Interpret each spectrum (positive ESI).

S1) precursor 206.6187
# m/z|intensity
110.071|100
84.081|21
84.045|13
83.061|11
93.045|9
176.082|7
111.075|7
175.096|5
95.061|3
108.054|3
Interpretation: No formula scored well. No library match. Retention 12 s.

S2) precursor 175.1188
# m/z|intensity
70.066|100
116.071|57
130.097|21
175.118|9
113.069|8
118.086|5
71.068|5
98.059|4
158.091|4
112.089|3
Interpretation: Likely Arginine, NC(N)=NCCCC(N)C(=O)O (C6H14N4O2, [M+H]+). Class: Carboxylic acids and derivatives. Retention 16 s.
Peak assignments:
m/z 175.118 C6H15N4O2+ precursor
m/z 130.097 C5H12N3O+ (loss of CH3NO)
m/z 118.086 C5H12NO2+ (piece *CCCC(N)C(=O)O)
m/z 116.071 C5H10NO2+ (piece *CCCC(N)C(=O)O)
m/z 98.059 C5H8NO+ (loss of CH7N3O)
m/z 70.066 C4H8N+
Candidates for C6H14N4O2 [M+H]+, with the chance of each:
Arginine, NC(N)=NCCCC(N)C(=O)O: 0.84
none of these: 0.16

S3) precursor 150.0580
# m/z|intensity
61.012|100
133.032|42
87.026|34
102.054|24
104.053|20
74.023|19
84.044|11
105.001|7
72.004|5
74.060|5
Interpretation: [M+H]+ of C5H11NO2S: Methionine, CSCCC(N)C(=O)O. Class: Carboxylic acids and derivatives. Retention 19 s.
Peak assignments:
m/z 133.032 C5H9O2S+ (loss of NH3)
m/z 105.001 C3H5O2S+ (loss of C2H7N)
m/z 104.053 C4H10NS+ (loss of CH2O2)
m/z 102.054 C4H8NO2+ (loss of CH4S)
m/z 87.026 C4H7S+ (loss of CH5NO2)
m/z 84.044 C4H6NO+ (loss of CH6OS)
m/z 74.060 C3H8NO+ (loss of C2H4OS)
m/z 74.023 C2H4NO2+ (loss of C3H8S)
Candidates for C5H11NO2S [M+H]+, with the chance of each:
Methionine, CSCCC(N)C(=O)O: 0.96
none of these: 0.04

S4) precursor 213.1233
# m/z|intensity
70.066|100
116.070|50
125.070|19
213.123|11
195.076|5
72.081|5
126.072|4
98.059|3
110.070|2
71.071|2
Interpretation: [M+H]+ of C10H16N2O3; probably Pro-Pro, O=C(O)C1CCCN1C(=O)C1CCCN1 or a near isomer. Class: Carboxylic acids and derivatives. Retention 22 s.
Peak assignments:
m/z 213.123 C10H17N2O3+ precursor
m/z 125.070 C6H9N2O+ (loss of C4H8O2)
m/z 116.070 C5H10NO2+ (loss of C5H7NO)
m/z 72.081 C4H10N+
m/z 70.066 C4H8N+
Candidates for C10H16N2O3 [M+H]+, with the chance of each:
Pro-Pro, O=C(O)C1CCCN1C(=O)C1CCCN1: 0.72
none of these: 0.28

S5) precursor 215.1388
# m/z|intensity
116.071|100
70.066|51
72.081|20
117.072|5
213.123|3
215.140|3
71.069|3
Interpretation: [M+H]+ of C10H18N2O3; probably Valylproline, CC(C)C(N)C(=O)N1CCCC1C(=O)O or a near isomer. Class: Carboxylic acids and derivatives. Retention 24 s.
Peak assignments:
m/z 215.140 C10H19N2O3+ precursor
m/z 116.071 C5H10NO2+ (loss of C5H9NO)
m/z 72.081 C4H10N+
m/z 70.066 C4H8N+
Candidates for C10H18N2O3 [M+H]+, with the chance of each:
Valylproline, CC(C)C(N)C(=O)N1CCCC1C(=O)O: 0.76
none of these: 0.24

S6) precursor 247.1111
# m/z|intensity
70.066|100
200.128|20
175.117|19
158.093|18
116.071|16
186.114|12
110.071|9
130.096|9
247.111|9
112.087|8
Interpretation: [M+H]+ of C10H18N2O3S; a weak lead is Prolyl-Methionine, CSCCC(NC(=O)C1CCCN1)C(=O)O or something close to it. Class: Carboxylic acids and derivatives. A better scan would help confirm this. Retention 25 s.
Peak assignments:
m/z 247.111 C10H19N2O3S+ precursor
m/z 200.128 C10H18NO3+ (loss of HNS)
m/z 116.071 C5H10NO2+
m/z 70.066 C4H8N+
Candidates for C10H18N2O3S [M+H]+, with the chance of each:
Prolyl-Methionine, CSCCC(NC(=O)C1CCCN1)C(=O)O: 0.58
none of these: 0.42

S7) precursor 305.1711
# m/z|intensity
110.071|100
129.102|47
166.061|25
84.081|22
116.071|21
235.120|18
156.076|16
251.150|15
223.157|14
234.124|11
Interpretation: Best ion formula, uncertain: C13H25N2O6+. This ion alone may not settle the call. Retention 26 s.

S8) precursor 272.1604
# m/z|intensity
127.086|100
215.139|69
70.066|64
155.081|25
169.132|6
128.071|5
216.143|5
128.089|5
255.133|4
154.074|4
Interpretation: [M+H]+ of C12H21N3O4; a weak lead is Gly-Pro-Val, CC(C)C(NC(=O)C1CCCN1C(=O)CN)C(=O)O or something close to it. Class: Polypeptides. Retention 28 s.
Peak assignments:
m/z 255.133 C12H19N2O4+ (loss of NH3)
m/z 215.139 C10H19N2O3+ (loss of C2H3NO)
m/z 155.081 C7H11N2O2+
m/z 128.071 C6H10NO2+
m/z 127.086 C6H11N2O+
m/z 70.066 C4H8N+
Candidates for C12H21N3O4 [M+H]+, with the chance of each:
Gly-Pro-Val, CC(C)C(NC(=O)C1CCCN1C(=O)CN)C(=O)O: 0.66
none of these: 0.34

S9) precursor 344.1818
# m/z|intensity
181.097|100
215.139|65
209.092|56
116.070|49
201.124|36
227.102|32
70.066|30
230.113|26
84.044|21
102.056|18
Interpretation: [M+H]+ of C15H25N3O6; a weak lead is Glu-Pro-Val, CC(C)C(NC(=O)C1CCCN1C(=O)C(N)CCC(=O)O)C(=O)O or something close to it. Retention 33 s.
Peak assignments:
m/z 230.113 C9H16N3O4+
m/z 227.102 C10H15N2O4+
m/z 215.139 C10H19N2O3+
m/z 209.092 C10H13N2O3+
m/z 181.097 C9H13N2O2+
m/z 116.070 C5H10NO2+
m/z 84.044 C4H6NO+
m/z 70.066 C4H8N+
Candidates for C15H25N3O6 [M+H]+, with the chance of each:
Glu-Pro-Val, CC(C)C(NC(=O)C1CCCN1C(=O)C(N)CCC(=O)O)C(=O)O: 0.53
Glu-Val-Pro, CC(C)C(NC(=O)C(N)CCC(=O)O)C(=O)N1CCCC1C(=O)O: 0.04
none of these: 0.43

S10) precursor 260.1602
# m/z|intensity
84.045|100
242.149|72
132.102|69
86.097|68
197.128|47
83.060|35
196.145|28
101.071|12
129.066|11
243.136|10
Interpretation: [M+H]+ of C11H21N3O4; a weak lead is Gln-Leu, CC(C)CC(NC(=O)C(N)CCC(N)=O)C(=O)O or something close to it. Class: Carboxylic acids and derivatives. Retention 35 s.
Peak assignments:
m/z 242.149 C11H20N3O3+ (loss of H2O)
m/z 197.128 C10H17N2O2+ (loss of CH5NO2)
m/z 196.145 C10H18N3O+ (loss of CH2O2 + H2O)
m/z 132.102 C6H14NO2+
m/z 129.066 C5H9N2O2+
m/z 101.071 C4H9N2O+
m/z 86.097 C5H12N+
m/z 84.045 C4H6NO+
m/z 83.060 C4H7N2+
Candidates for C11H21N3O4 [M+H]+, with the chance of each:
Gln-Leu, CC(C)CC(NC(=O)C(N)CCC(N)=O)C(=O)O: 0.55
Gln-Ile, CCC(C)C(NC(=O)C(N)CCC(N)=O)C(=O)O: 0.05
none of these: 0.40

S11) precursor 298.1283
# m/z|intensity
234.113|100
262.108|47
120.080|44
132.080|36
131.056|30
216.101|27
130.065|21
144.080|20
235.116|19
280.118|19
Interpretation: C14H20NO6+; most likely C14H19NO6 as [M+H]+. No structure assigned. Retention 35 s.

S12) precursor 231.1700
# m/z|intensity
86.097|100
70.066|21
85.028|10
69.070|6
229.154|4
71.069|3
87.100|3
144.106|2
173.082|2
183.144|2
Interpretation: [M+H]+ of C11H22N2O3; a weak lead is ValylIsoleucine, CCC(C)C(NC(=O)C(N)C(C)C)C(=O)O or something close to it. Class: Carboxylic acids and derivatives. Retention 43 s.
Peak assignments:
m/z 86.097 C5H12N+
m/z 85.028 C4H5O2+
m/z 70.066 C4H8N+
m/z 69.070 C5H9+

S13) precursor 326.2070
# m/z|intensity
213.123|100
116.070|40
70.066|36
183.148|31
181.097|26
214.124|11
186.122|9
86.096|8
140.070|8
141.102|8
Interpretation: [M+H]+ of C16H27N3O4; a weak lead is Ile-Pro-Pro, CCC(C)C(N)C(=O)N1CCCC1C(=O)N1CCCC1C(=O)O or something close to it. Class: Polypeptides. Retention 44 s.
Peak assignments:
m/z 213.123 C10H17N2O3+
m/z 183.148 C10H19N2O+
m/z 181.097 C9H13N2O2+
m/z 141.102 C7H13N2O+
m/z 140.070 C7H10NO2+
m/z 116.070 C5H10NO2+
m/z 86.096 C5H12N+
m/z 70.066 C4H8N+
Candidates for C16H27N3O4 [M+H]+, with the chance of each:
Ile-Pro-Pro, CCC(C)C(N)C(=O)N1CCCC1C(=O)N1CCCC1C(=O)O: 0.34
Leu-Pro-Pro, CC(C)CC(N)C(=O)N1CCCC1C(=O)N1CCCC1C(=O)O: 0.30
none of these: 0.36

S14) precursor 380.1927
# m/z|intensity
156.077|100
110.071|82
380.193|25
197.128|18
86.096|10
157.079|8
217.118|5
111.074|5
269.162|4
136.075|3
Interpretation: Best ion formula, uncertain: C17H26N5O5+. Retention 47 s.
Peak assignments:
m/z 380.193 C17H26N5O5+ precursor
m/z 217.118 C9H17N2O4+
m/z 197.128 C10H17N2O2+
m/z 156.077 C6H10N3O2+
m/z 110.071 C5H8N3+
m/z 86.096 C5H12N+

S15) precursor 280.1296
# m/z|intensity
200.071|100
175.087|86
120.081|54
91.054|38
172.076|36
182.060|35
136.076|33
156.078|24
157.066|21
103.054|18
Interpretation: [M+H]+ of C13H17N3O4; probably asparaginyl-phenylalanine, NC(=O)CC(N)C(=O)NC(Cc1ccccc1)C(=O)O or a near isomer. Class: Carboxylic acids and derivatives. Retention 50 s.
Peak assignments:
m/z 200.071 C12H10NO2+ (loss of CH8N2O2)
m/z 182.060 C12H8NO+ (loss of CH10N2O3)
m/z 175.087 C10H11N2O+
m/z 172.076 C11H10NO+
m/z 136.076 C8H10NO+
m/z 120.081 C8H10N+
m/z 103.054 C8H7+
m/z 91.054 C7H7+
Candidates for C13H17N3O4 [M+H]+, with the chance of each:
asparaginyl-phenylalanine, NC(=O)CC(N)C(=O)NC(Cc1ccccc1)C(=O)O: 0.78
none of these: 0.22

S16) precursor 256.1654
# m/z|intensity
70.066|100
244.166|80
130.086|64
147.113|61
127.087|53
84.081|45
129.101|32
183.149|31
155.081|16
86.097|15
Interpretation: Best ion formula, uncertain: C12H22N3O3+. This spectrum alone may not be enough to confirm it. Retention 50 s.
Peak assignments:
m/z 183.149 C10H19N2O+ (loss of C2H3NO2)
m/z 155.081 C7H11N2O2+
m/z 147.113 C6H15N2O2+
m/z 130.086 C6H12NO2+
m/z 127.087 C6H11N2O+
m/z 86.097 C5H12N+
m/z 84.081 C5H10N+
m/z 70.066 C4H8N+

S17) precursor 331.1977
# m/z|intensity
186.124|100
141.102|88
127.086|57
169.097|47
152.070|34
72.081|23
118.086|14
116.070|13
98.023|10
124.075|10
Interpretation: [M+H]+ of C14H26N4O5; a weak lead is Asn-Val-Val, CC(C)C(NC(=O)C(NC(=O)C(N)CC(N)=O)C(C)C)C(=O)O or something close to it. Retention 51 s.
Peak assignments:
m/z 186.124 C8H16N3O2+
m/z 169.097 C8H13N2O2+
m/z 152.070 C8H10NO2+
m/z 141.102 C7H13N2O+
m/z 127.086 C6H11N2O+
m/z 124.075 C7H10NO+
m/z 118.086 C5H12NO2+
m/z 116.070 C5H10NO2+
m/z 98.023 C4H4NO2+
m/z 72.081 C4H10N+
Candidates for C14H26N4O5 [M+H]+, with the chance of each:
Asn-Val-Val, CC(C)C(NC(=O)C(NC(=O)C(N)CC(N)=O)C(C)C)C(=O)O: 0.62
none of these: 0.38

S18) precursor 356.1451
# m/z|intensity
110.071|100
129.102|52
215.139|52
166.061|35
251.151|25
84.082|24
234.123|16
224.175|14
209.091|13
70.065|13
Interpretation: Composition C15H22N3O7+; not identified further. A better scan would help confirm this. Retention 51 s.
Peak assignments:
m/z 251.151 C14H21NO3+•
m/z 234.123 C12H16N3O2+
m/z 224.175 C12H22N3O+
m/z 215.139 C10H19N2O3+
m/z 209.091 C10H13N2O3+
m/z 166.061 C7H8N3O2+
m/z 129.102 C6H13N2O+
m/z 110.071 C5H8N3+
m/z 84.082 C5H10N+
m/z 70.065 C4H8N+
Candidates, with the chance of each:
Glu-Glu-Pro, NC(CCC(=O)O)C(=O)NC(CCC(=O)O)C(=O)N1CCCC1C(=O)O as [M+H-H2O]+: 0.16
O=C(O)CCC(NC(=O)C1CCC(=O)N1)C(=O)N1CCCC1C(=O)O as [M+H]+ (in silico): 0.12
none of these: 0.72

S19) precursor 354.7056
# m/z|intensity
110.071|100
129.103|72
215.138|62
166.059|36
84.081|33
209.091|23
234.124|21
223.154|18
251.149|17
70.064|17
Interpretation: By mass alone: 110.071 C5H8N3+, 84.081 C5H10N+. Often a marker: 110.071 (histidine immonium), 84.081 (lysine or pipecolate immonium); isomers are possible. No formula scored well. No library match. Retention 53 s.

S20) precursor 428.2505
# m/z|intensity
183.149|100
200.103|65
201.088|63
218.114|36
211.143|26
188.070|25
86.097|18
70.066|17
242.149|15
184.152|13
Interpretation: [M+H]+ of C19H33N5O6; a weak lead is CC(C)CC(NC(=O)C1CCCN1)C(=O)NC(CCC(N)=O)C(=O)NC(C)C(=O)O or something close to it. Class: Polypeptides. Retention 56 s.
Peak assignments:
m/z 242.149 C11H20N3O3+
m/z 218.114 C8H16N3O4+
m/z 211.143 C11H19N2O2+
m/z 201.088 C8H13N2O4+
m/z 200.103 C8H14N3O3+
m/z 188.070 C11H10NO2+
m/z 183.149 C10H19N2O+
m/z 86.097 C5H12N+
m/z 70.066 C4H8N+
Candidates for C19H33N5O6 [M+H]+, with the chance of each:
CC(C)CC(NC(=O)C1CCCN1)C(=O)NC(CCC(N)=O)C(=O)NC(C)C(=O)O: 0.32
CCC(C)C(NC(=O)C1CCCN1)C(=O)NC(CCC(N)=O)C(=O)NC(C)C(=O)O: 0.25
none of these: 0.43

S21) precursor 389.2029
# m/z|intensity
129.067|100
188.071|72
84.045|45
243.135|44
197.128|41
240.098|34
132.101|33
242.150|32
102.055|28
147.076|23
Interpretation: Best ion formula, uncertain: C16H29N4O7+. This spectrum alone may not be enough to confirm it. Retention 56 s.
Peak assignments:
m/z 242.150 C11H20N3O3+
m/z 240.098 C10H14N3O4+
m/z 197.128 C10H17N2O2+
m/z 188.071 C11H10NO2+
m/z 147.076 C5H11N2O3+
m/z 132.101 C6H14NO2+
m/z 102.055 C4H8NO2+
m/z 84.045 C4H6NO+

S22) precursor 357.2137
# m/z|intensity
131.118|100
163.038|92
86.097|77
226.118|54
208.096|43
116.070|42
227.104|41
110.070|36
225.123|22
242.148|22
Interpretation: [M+H]+ of C16H28N4O5; a weak lead is Ile-Gln-Pro, CCC(C)C(N)C(=O)NC(CCC(N)=O)C(=O)N1CCCC1C(=O)O or something close to it. Class: Carboxylic acids and derivatives. Retention 57 s.
Peak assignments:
m/z 227.104 C13H13N3O+•
m/z 226.118 C10H16N3O3+
m/z 225.123 C11H17N2O3+
m/z 208.096 C11H14NO3+
m/z 163.038 C9H7O3+
m/z 131.118 C6H15N2O+
m/z 116.070 C5H10NO2+
m/z 110.070 C5H8N3+
m/z 86.097 C5H12N+

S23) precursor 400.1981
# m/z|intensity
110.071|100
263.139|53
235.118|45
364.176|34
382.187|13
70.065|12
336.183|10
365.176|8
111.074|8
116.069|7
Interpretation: [M+H]+ of C20H25N5O4; probably NC(Cc1cnc[nH]1)C(=O)N1CCCC1C(=O)NC(Cc1ccccc1)C(=O)O or a near isomer. Class: Polypeptides. Retention 60 s.
Peak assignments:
m/z 382.187 C20H24N5O3+ (loss of H2O)
m/z 364.176 C20H22N5O2+ (loss of 2 H2O)
m/z 263.139 C14H19N2O3+
m/z 235.118 C11H15N4O2+
m/z 110.071 C5H8N3+
m/z 70.065 C4H8N+
Candidates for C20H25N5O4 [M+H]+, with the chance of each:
NC(Cc1cnc[nH]1)C(=O)N1CCCC1C(=O)NC(Cc1ccccc1)C(=O)O: 0.76
none of these: 0.24

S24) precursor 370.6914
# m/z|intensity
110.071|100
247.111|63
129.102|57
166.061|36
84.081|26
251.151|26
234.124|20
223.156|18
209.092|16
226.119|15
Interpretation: By mass alone: 129.102 C6H13N2O+, 110.071 C5H8N3+, 84.081 C5H10N+. Often a marker: 110.071 (histidine immonium), 84.081 (lysine or pipecolate immonium); isomers are possible. No formula scored well. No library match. Retention 70 s.

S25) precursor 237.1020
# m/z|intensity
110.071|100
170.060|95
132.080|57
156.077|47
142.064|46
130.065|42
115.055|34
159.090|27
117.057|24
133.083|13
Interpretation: By mass alone: 130.065 C9H8N+. Often a marker: 130.065 (indole methylene); isomers are possible. No formula scored well. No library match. Retention 75 s.

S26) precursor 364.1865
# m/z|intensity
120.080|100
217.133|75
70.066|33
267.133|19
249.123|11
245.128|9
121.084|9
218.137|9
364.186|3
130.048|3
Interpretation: [M+H]+ of C18H25N3O5; a weak lead is Pro-Phe-Thr, CC(O)C(NC(=O)C(Cc1ccccc1)NC(=O)C1CCCN1)C(=O)O or something close to it. Retention 78 s.
Peak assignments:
m/z 364.186 C18H26N3O5+ precursor
m/z 267.133 C13H19N2O4+ (loss of C5H7NO)
m/z 249.123 C13H17N2O3+
m/z 245.128 C14H17N2O2+
m/z 217.133 C13H17N2O+
m/z 120.080 C8H10N+
m/z 70.066 C4H8N+
Candidates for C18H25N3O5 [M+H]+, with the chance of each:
Pro-Phe-Thr, CC(O)C(NC(=O)C(Cc1ccccc1)NC(=O)C1CCCN1)C(=O)O: 0.38
none of these: 0.62

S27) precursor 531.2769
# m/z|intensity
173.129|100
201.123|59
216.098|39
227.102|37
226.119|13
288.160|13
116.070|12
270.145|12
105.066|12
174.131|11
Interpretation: Best ion formula, uncertain: C22H39N6O9+. This spectrum alone may not be enough to confirm it. Retention 80 s.
Peak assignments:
m/z 288.160 C17H22NO3+
m/z 270.145 C12H20N3O4+
m/z 227.102 C10H15N2O4+
m/z 226.119 C10H16N3O3+
m/z 216.098 C8H14N3O4+
m/z 201.123 C9H17N2O3+
m/z 173.129 C8H17N2O2+
m/z 116.070 C5H10NO2+
m/z 105.066 C3H9N2O2+

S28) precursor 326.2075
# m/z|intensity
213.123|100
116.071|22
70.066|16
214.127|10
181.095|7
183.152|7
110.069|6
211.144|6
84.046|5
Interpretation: [M+H]+ of C16H27N3O4; a weak lead is Ile-Pro-Pro, CCC(C)C(N)C(=O)N1CCCC1C(=O)N1CCCC1C(=O)O or something close to it. Class: Polypeptides. Retention 83 s.
Peak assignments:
m/z 213.123 C10H17N2O3+
m/z 211.144 C11H19N2O2+
m/z 116.071 C5H10NO2+
m/z 70.066 C4H8N+
Candidates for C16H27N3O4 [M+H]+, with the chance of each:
Ile-Pro-Pro, CCC(C)C(N)C(=O)N1CCCC1C(=O)N1CCCC1C(=O)O: 0.34
Leu-Pro-Pro, CC(C)CC(N)C(=O)N1CCCC1C(=O)N1CCCC1C(=O)O: 0.30
none of these: 0.36

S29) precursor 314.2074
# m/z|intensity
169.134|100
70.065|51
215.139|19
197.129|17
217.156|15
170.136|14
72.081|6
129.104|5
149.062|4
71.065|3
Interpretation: [M+H]+ of C15H27N3O4; probably Pro-Val-Val, CC(C)C(NC(=O)C(NC(=O)C1CCCN1)C(C)C)C(=O)O or a near isomer. Retention 84 s.
Peak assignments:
m/z 215.139 C10H19N2O3+ (loss of C5H9NO)
m/z 197.129 C10H17N2O2+
m/z 169.134 C9H17N2O+
m/z 72.081 C4H10N+
m/z 70.065 C4H8N+
Candidates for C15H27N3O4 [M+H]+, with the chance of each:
Pro-Val-Val, CC(C)C(NC(=O)C(NC(=O)C1CCCN1)C(C)C)C(=O)O: 0.73
none of these: 0.27

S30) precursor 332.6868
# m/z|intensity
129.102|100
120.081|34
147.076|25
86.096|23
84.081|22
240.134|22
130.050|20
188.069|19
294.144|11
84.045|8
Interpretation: By mass alone: 130.050 C5H8NO3+, 129.102 C6H13N2O+, 120.081 C8H10N+, 86.096 C5H12N+, 84.045 C4H6NO+. Often a marker: 120.081 (phenylalanine immonium), 86.096 (leucine or isoleucine immonium); isomers are possible. No formula scored well. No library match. Retention 96 s.

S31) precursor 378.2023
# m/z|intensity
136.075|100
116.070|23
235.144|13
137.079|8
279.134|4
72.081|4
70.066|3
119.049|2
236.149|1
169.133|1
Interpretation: [M+H]+ of C19H27N3O5; a weak lead is Tyr-Val-Pro, CC(C)C(NC(=O)C(N)Cc1ccc(O)cc1)C(=O)N1CCCC1C(=O)O or something close to it. Class: Carboxylic acids and derivatives. Retention 97 s.
Peak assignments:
m/z 279.134 C14H19N2O4+ (loss of C5H9NO)
m/z 235.144 C13H19N2O2+
m/z 136.075 C8H10NO+
m/z 116.070 C5H10NO2+
Candidates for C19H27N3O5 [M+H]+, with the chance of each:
Val-Tyr-Pro, CC(C)C(N)C(=O)NC(Cc1ccc(O)cc1)C(=O)N1CCCC1C(=O)O: 0.27
Tyr-Val-Pro, CC(C)C(NC(=O)C(N)Cc1ccc(O)cc1)C(=O)N1CCCC1C(=O)O: 0.20
none of these: 0.53

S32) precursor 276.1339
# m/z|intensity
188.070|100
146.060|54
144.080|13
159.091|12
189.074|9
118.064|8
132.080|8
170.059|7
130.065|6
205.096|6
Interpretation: [M+H]+ of C14H17N3O3; probably Alanyl-tryptophan, CC(N)C(=O)NC(Cc1c[nH]c2ccccc12)C(=O)O or a near isomer. Class: Carboxylic acids and derivatives. Retention 98 s.
Peak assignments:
m/z 205.096 C11H13N2O2+ (loss of C3H5NO)
m/z 188.070 C11H10NO2+ (loss of C3H8N2O)
m/z 170.059 C11H8NO+
m/z 159.091 C10H11N2+
m/z 146.060 C9H8NO+
m/z 144.080 C10H10N+
m/z 132.080 C9H10N+
m/z 130.065 C9H8N+
m/z 118.064 C8H8N+
Candidates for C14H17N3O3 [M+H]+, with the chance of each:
Alanyl-tryptophan, CC(N)C(=O)NC(Cc1c[nH]c2ccccc12)C(=O)O: 0.71
none of these: 0.29

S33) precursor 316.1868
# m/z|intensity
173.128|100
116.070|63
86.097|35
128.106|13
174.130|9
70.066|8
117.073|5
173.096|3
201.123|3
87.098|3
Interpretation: C14H26N3O5+; most likely C14H25N3O5 as [M+H]+. No structure assigned. Class: Carboxylic acids and derivatives. Retention 101 s.
Peak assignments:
m/z 173.128 C8H17N2O2+
m/z 128.106 C7H14NO+
m/z 116.070 C5H10NO2+
m/z 86.097 C5H12N+
m/z 70.066 C4H8N+
Candidates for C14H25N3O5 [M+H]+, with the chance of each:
Ser-Ile-Pro, CCC(C)C(NC(=O)C(N)CO)C(=O)N1CCCC1C(=O)O: 0.22
Ser-Leu-Pro, CC(C)CC(NC(=O)C(N)CO)C(=O)N1CCCC1C(=O)O: 0.17
none of these: 0.61

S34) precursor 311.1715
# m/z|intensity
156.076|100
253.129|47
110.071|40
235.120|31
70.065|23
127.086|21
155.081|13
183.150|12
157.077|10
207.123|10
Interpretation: C14H23N4O4+; most likely C14H22N4O4 as [M+H]+. No structure assigned. Retention 104 s.
Peak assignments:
m/z 253.129 C11H17N4O3+ (loss of C3H6O)
m/z 235.120 C13H17NO3+•
m/z 207.123 C10H15N4O+
m/z 183.150 C10H19N2O+
m/z 156.076 C6H10N3O2+
m/z 155.081 C7H11N2O2+
m/z 127.086 C6H11N2O+
m/z 110.071 C5H8N3+
m/z 70.065 C4H8N+

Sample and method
Source given for the study: food metagenome
MS platform: maXis
Method: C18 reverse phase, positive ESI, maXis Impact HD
Extract: ethanol-water
Material: food
Study: GFOP - Food - Plate1-26;28
